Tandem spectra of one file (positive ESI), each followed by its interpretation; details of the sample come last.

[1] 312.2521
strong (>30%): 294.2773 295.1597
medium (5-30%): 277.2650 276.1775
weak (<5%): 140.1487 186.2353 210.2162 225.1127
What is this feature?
Composition C18H34NO3+; not identified further. This scan alone may not settle the call. Some main peaks are unassigned, so the spectrum may be mixed. Observed at 9.1 min.

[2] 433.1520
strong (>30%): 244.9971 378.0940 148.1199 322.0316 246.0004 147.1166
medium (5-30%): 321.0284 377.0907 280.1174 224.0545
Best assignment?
Precursor loses C4H8 to 377.0907. Fragments with one fitting formula: 147.1166 C11H15+. No confident formula. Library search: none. Observed at 9.1 min.

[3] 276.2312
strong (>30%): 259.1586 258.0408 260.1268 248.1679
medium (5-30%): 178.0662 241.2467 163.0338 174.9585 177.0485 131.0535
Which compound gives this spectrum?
Composition C18H30NO+; not identified further. This scan alone may not settle the call. Some main peaks are unassigned, so the spectrum may be mixed. Observed at 9.4 min.

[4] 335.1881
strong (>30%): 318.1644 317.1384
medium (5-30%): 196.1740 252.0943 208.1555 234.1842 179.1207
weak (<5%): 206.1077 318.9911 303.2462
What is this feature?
Composition C19H28ClN2O+; not identified further. This scan alone may not settle the call. Some main peaks are unassigned, so the spectrum may be mixed. Observed at 9.6 min.

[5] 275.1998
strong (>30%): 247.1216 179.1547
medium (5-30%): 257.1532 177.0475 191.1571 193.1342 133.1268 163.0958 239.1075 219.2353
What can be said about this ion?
Composition C18H27O2+; not identified further. This scan alone may not settle the call. Some main peaks are unassigned, so the spectrum may be mixed. Observed at 9.7 min.

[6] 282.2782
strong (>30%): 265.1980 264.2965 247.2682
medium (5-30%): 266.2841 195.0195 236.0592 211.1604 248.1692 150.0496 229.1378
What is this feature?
Ion formula probably C18H36NO+. Some main peaks are unassigned, so the spectrum may be mixed. Observed at 9.7 min.

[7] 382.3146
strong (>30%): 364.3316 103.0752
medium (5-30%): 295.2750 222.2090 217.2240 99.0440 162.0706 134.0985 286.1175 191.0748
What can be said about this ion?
Fragments with one fitting formula: 103.0752 C5H11O2+, 99.0440 C5H7O2+. No confident formula. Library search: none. Observed at 10.0 min.

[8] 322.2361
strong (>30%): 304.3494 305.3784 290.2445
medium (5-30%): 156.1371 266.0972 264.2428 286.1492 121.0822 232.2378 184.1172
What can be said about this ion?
C19H32NO3+; most likely C19H31NO3 as [M+H]+. No structure assigned. Some main peaks are unassigned, so the spectrum may be mixed. Observed at 10.1 min.

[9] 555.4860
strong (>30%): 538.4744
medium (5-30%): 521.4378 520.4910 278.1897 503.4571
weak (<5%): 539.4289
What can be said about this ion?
Ion formula probably C36H63N2O2+. This scan alone may not settle the call. Some main peaks are unassigned, so the spectrum may be mixed. Observed at 10.1 min.

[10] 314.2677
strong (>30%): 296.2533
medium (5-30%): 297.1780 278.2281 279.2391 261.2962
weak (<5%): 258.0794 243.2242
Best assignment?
Ion formula probably C18H36NO3+. Observed at 10.1 min.

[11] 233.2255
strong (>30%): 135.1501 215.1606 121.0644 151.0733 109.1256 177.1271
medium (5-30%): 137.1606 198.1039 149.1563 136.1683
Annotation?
Composition C17H29+; not identified further. This scan alone may not settle the call. Some main peaks are unassigned, so the spectrum may be mixed. Observed at 10.2 min.

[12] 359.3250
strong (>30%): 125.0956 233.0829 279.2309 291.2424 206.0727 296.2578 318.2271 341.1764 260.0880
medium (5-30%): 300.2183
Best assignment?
No confident formula. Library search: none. Observed at 10.2 min.

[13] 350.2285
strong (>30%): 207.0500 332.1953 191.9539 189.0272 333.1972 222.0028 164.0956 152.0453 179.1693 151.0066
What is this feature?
Ion formula probably C18H33NNaO4+. This scan alone may not settle the call. Observed at 10.3 min.

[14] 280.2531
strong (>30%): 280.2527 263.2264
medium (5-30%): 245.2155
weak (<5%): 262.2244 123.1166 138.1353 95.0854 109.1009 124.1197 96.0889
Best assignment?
Precursor loses NH3 to 263.2264. No confident formula. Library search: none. Observed at 10.3 min.

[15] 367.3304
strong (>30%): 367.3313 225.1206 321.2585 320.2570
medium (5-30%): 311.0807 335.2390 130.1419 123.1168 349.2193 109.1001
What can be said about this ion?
Fragments with one fitting formula: 123.1168 C9H15+, 109.1001 C8H13+. No confident formula. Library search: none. Observed at 10.4 min.

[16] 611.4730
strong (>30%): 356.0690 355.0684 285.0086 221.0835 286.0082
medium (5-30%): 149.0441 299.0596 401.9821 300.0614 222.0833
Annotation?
Reads as siloxane background ion. Observed at 10.4 min.

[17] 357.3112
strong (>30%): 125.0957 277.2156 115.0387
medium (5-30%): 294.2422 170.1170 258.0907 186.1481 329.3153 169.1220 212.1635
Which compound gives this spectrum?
Formula candidates: C20H41N2O3+, score 0.72. The first would be C20H40N2O3 as [M+H]+. If C20H41N2O3+: fragment formulas: 329.3153 C19H41N2O2+, 294.2422 C18H32NO2+, 212.1635 C12H22NO2+, 186.1481 C10H20NO2+, 170.1170 C9H16NO2+, 169.1220 C10H17O2+, 125.0957 C8H13O+, 115.0387 C5H7O3+. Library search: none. Observed at 10.5 min.

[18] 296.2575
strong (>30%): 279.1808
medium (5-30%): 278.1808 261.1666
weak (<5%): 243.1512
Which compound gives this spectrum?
Ion formula probably C18H34NO2+. Another ion of the same compound would help confirm this. Some main peaks are unassigned, so the spectrum may be mixed. Observed at 10.6 min.

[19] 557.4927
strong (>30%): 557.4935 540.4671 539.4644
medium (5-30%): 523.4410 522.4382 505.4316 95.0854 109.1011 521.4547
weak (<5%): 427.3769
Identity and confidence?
Precursor loses NH3 to 540.4671. Fragments with one fitting formula: 109.1011 C8H13+, 95.0854 C7H11+. No confident formula. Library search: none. Observed at 10.6 min.

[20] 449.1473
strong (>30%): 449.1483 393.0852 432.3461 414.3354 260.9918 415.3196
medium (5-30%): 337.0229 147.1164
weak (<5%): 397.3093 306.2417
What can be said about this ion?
Precursor loses C4H8 to 393.0852. Fragments with one fitting formula: 147.1164 C11H15+. No confident formula. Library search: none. Observed at 10.7 min.

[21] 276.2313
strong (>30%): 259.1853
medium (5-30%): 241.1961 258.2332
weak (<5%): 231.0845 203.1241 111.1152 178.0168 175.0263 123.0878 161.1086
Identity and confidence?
Composition C18H30NO+; not identified further. This scan alone may not settle the call. Some main peaks are unassigned, so the spectrum may be mixed. Observed at 10.7 min.

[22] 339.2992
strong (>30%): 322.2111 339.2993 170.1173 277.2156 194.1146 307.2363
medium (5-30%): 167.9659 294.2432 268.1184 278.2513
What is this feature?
Precursor loses C2H7N to 294.2432. Fragments with one fitting formula: 170.1173 C9H16NO2+. No confident formula. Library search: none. Observed at 10.8 min.

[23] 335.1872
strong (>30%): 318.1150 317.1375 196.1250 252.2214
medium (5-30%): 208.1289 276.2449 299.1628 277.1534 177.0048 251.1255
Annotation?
Composition C19H28ClN2O+; not identified further. This scan alone may not settle the call. Some main peaks are unassigned, so the spectrum may be mixed. Observed at 11.1 min.

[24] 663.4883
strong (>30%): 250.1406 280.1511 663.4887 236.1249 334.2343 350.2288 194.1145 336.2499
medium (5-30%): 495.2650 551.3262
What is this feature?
Ion formula probably C36H68N2NaO7+. This spectrum alone may not be enough to confirm it. Observed at 11.1 min.
Assigned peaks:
  194.1145 C9H17NNaO2+
  236.1249 C11H19NNaO3+
  250.1406 C12H21NNaO3+
  280.1511 C13H23NNaO4+
  334.2343 C18H33NNaO3+
  336.2499 C18H35NNaO3+
  350.2288 C18H33NNaO4+
  663.4887 C36H68N2NaO7+ (precursor)
Ranked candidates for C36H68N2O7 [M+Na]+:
  CC(C)CCCCCCCCCCCC(=O)OC(CCCCCCCCCCC(C)C)CC(=O)NCC(=O)NC(CO)C(=O)O: 18%
  CC(C)CCCCCCCCCCCC(CC(=O)NCC(=O)NC(CO)C(=O)O)OC(=O)CCCCCCCCCCC(C)C (in silico): 4%
  Topostin D (D640), CCCCCCCCCCCCCC(CC(=O)NCC(=O)NC(CO)C(=O)O)OC(=O)CCCCCCCCCCCC(C)C: 3%
  NAGlySer 15:0/16:0, CCCCCCCCCCCCCCC(=O)OC(CCCCCCCC)CCCCCCC(=O)NCC(=O)NC(CO)C(=O)O: 3%
  not listed: 72%

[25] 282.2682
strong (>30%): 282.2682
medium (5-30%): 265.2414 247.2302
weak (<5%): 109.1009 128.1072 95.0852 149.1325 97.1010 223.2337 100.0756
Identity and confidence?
Precursor loses NH3 to 265.2414. No confident formula. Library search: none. Observed at 11.2 min.

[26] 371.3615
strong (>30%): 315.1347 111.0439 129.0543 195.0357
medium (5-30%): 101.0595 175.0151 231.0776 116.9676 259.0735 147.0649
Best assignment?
Fragments with one fitting formula: 111.0439 C6H7O2+, 101.0595 C5H9O2+. No confident formula. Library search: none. Observed at 11.2 min.

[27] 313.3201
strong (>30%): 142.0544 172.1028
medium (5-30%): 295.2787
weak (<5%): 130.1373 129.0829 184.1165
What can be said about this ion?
Composition C19H41N2O+; not identified further. This scan alone may not settle the call. Some main peaks are unassigned, so the spectrum may be mixed. Observed at 11.3 min.

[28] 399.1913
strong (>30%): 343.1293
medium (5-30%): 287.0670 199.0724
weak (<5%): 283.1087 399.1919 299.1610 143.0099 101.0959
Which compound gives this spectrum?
Precursor loses C4H8 to 343.1293. Formula candidates: C20H32O6P+, score 0.54; C25H28NaO3+, score 0.08. The first would be C20H31O6P as [M+H]+. If C20H32O6P+: assigned ions: 343.1293 C16H24O6P+, 287.0670 C12H16O6P+, 199.0724 C6H16O5P+. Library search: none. Observed at 11.4 min.

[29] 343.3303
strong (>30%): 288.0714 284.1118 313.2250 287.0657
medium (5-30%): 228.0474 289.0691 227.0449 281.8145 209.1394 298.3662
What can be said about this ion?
Ion formula probably C20H43N2O2+. This scan alone may not settle the call. Some main peaks are unassigned, so the spectrum may be mixed. Observed at 11.5 min.

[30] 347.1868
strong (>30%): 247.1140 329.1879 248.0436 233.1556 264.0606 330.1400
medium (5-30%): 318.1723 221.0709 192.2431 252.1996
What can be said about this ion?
Composition C20H28ClN2O+; not identified further. This scan alone may not settle the call. Some main peaks are unassigned, so the spectrum may be mixed. Observed at 11.5 min.

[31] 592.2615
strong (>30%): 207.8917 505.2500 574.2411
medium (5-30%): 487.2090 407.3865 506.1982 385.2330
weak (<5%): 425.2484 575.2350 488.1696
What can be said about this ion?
Composition C28H44NNaO9P+; not identified further. This scan alone may not settle the call. Some main peaks are unassigned, so the spectrum may be mixed. Observed at 11.6 min.

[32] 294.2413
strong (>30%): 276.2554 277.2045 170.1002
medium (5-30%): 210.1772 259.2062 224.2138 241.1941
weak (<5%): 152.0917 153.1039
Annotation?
Ion formula probably C18H32NO2+. Some main peaks are unassigned, so the spectrum may be mixed. Observed at 11.6 min.

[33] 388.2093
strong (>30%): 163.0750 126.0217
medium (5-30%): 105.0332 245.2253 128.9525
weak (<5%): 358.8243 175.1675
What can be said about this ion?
Ion formula probably C22H30NO5+. Observed at 11.7 min.
Assigned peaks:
  105.0332 C7H5O+
  163.0750 C10H11O2+

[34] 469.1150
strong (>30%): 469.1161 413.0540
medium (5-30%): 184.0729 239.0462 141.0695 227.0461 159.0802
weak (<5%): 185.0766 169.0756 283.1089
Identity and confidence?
Precursor loses C4H8 to 413.0540. Fragments with one fitting formula: 141.0695 C11H9+. No confident formula. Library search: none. Observed at 11.9 min.

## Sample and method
Organism or sample type: Mus musculus
Instrument: LTQ Orbitrap Velos
Sample metadata: extract: MPLEx chloroform/methanol, lipid phase; strain: C57BL/6J; time: 6 days; material: brain cortex; method: LC-MS/MS lipidomics, positive mode, C18 150 mm; treatment: wild-type West Nile virus
Title: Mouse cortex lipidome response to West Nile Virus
Tags: omics, lipidomics, WNV
